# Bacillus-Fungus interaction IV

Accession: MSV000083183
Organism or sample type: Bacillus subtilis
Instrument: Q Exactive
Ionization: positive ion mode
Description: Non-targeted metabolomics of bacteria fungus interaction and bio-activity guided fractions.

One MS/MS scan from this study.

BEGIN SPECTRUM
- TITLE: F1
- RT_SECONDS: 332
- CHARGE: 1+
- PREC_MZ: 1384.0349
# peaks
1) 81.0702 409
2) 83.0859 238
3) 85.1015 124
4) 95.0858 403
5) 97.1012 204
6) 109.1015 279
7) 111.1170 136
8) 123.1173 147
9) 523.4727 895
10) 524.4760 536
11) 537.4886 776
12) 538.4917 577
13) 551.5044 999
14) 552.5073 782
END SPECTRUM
The ion is C74H149N2O16P2+. Another ion of the same compound would help confirm this. Much of the strong signal is not assigned to this ion.
